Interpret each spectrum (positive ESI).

{"spectrum": "F1", "pepmass": 402.2484, "energy": 30, "mz_array": [88.1118,94.9949,102.1277,247.2268], "intensity_array": [100,19,24,22], "assignment": ["C5H14N+","","C6H16N+","C14H31O3+"]}
Result: Best ion formula, uncertain: C20H36NO7+. A better scan would help confirm this. (p = 0.81) The spectrum may be mixed. Observed at 18.9 min.

{"spectrum": "F2", "pepmass": 346.2223, "z": "1+", "energy": 30, "mz_array": [88.1120,232.9626,272.0356], "intensity_array": [100,46,46], "assignment": ["C5H14N+","",""]}
Result: Best ion formula, uncertain: C17H32NO6+. A better scan would help confirm this. (p = 0.88). Observed at 18.9 min.
Possible structures for C17H28O6 [M+NH4]+ (probability): CCCCCCCCCCC(C(=O)O)C1(C(=O)O)CCC(=O)O1, p=21%; not listed, p=79%

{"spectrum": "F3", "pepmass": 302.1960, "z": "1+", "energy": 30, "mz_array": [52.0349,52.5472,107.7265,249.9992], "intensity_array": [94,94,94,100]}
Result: Best ion formula, uncertain: C15H28NO5+. A better scan would help confirm this. Some main peaks are unassigned, so the spectrum may be mixed. Observed at 18.9 min.

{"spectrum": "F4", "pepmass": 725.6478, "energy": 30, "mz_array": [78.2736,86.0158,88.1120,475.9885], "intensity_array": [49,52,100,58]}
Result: Best ion formula, uncertain: C44H86NO6+. Likely class: Glycerolipids. What was isolated is the M+1 isotope of that ion. (p = 0.85). Observed at 18.9 min.

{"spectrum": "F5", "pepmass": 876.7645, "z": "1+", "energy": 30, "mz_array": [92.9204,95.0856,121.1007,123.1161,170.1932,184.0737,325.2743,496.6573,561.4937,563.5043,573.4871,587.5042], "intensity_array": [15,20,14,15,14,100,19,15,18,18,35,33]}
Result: Low-mass fragments fit 121.1007 C9H13+, 95.0856 C7H11+. Observed at 18.9 min.

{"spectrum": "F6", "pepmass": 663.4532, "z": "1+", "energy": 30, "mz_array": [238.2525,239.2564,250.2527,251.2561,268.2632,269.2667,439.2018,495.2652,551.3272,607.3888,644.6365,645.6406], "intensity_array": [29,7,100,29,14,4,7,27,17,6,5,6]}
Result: Best ion formula, uncertain: C42H64O4P+. Some main peaks are unassigned, so the spectrum may be mixed. Observed at 18.9 min.

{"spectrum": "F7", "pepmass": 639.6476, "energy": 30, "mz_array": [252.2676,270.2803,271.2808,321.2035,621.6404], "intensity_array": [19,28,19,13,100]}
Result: Lipid Cer 41:0;O2 (C41H83NO3, [M+H]+); chains and positions are not fixed. What was isolated is the M+1 isotope of that ion. (p = 0.93) The spectrum may be mixed. Observed at 18.9 min.

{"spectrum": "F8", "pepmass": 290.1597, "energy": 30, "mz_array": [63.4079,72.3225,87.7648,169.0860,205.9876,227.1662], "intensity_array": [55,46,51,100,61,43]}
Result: Best ion formula, uncertain: C13H24NO6+. Some main peaks are unassigned, so the spectrum may be mixed. The spectrum may be mixed. Observed at 18.9 min.

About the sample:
Mass spectrometer: Thermo Orbitrap ID-X Tribrid
Run type: pooled QC
Method: positive mode lipidomics, C18
Run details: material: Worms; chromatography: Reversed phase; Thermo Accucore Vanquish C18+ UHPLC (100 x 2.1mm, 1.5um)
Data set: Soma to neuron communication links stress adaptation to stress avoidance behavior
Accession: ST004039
